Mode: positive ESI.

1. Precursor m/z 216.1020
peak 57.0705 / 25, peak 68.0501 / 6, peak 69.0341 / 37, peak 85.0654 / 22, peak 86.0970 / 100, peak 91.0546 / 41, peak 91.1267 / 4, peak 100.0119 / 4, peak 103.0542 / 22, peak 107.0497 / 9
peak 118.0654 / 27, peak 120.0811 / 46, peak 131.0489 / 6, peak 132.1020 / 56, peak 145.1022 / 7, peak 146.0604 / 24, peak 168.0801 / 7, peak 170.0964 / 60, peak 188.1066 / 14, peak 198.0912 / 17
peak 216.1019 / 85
Likely formula C13H13NO2 ([M+H]+, ion C13H14NO2+). RT 200 s.
Peak assignments: 57.0705 = C4H9+; 68.0501 = C4H6N+; 69.0341 = C4H5O+; 85.0654 = C5H9O+; 91.0546 = C7H7+; 103.0542 = C8H7+; 107.0497 = C7H7O+; 118.0654 = C8H8N+ loss of C5H6O2; 120.0811 = C8H10N+ loss of C5H4O2; 131.0489 = C9H7O+ loss of C4H7NO; 145.1022 = C11H13+ loss of C2HNO2; 146.0604 = C9H8NO+ loss of C4H6O; 168.0801 = C12H10N+ loss of CH4O2; 170.0964 = C12H12N+ loss of CH2O2; 188.1066 = C12H14NO+ loss of CO; 198.0912 = C13H12NO+ loss of H2O; 216.1019 = C13H14NO2+ precursor

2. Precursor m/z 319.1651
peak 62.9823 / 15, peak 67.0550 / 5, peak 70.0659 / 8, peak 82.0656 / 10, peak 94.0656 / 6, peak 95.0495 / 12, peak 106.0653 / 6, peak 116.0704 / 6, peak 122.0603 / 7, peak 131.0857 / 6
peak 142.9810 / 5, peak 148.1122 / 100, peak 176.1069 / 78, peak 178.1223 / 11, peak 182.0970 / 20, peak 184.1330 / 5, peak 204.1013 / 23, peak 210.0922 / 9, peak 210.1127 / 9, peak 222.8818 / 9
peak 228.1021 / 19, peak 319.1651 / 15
Best ion formula, uncertain: C17H23N2O4+. RT 201 s.
Peak assignments: 67.0550 = C5H7+; 70.0659 = C4H8N+; 82.0656 = C5H8N+; 94.0656 = C6H8N+; 95.0495 = C6H7O+; 106.0653 = C7H8N+; 116.0704 = C5H10NO2+; 122.0603 = C7H8NO+; 131.0857 = C10H11+; 148.1122 = C10H14N+; 176.1069 = C11H14NO+; 178.1223 = C11H16NO+; 182.0970 = C13H12N+; 184.1330 = C10H18NO2+; 210.0922 = C14H12NO+; 210.1127 = C11H16NO3+; 228.1021 = C14H14NO2+ loss of C3H9NO2; 319.1651 = C17H23N2O4+ precursor

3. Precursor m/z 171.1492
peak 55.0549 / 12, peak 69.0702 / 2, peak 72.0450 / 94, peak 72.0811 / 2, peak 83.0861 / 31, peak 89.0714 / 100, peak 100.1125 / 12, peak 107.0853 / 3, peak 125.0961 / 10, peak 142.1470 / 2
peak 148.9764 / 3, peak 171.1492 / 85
Likely formula C9H18N2O ([M+H]+, ion C9H19N2O+). RT 202 s.
Possible structures for C9H18N2O [M+H]+ (probability): 3-Cyclohexyl-1,1-dimethylurea, CN(C)C(=O)NC1CCCCC1, p=0.28; not listed, p=0.72
Peak assignments: 55.0549 = C4H7+; 72.0450 = C3H6NO+ loss of C6H13N; 83.0861 = C6H11+ loss of C3H8N2O; 89.0714 = C3H9N2O+ loss of C6H10; 100.1125 = C6H14N+ loss of C3H5NO; 125.0961 = C8H13O+ loss of CH6N2; 171.1492 = C9H19N2O+ precursor

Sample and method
Organisms in the study include: Botrytis cinerea, Bacillus subtilis
Acquired on: Q Exactive HF
Method: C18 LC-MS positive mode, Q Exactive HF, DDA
Project: Botrytis-Bacillus - Interaction
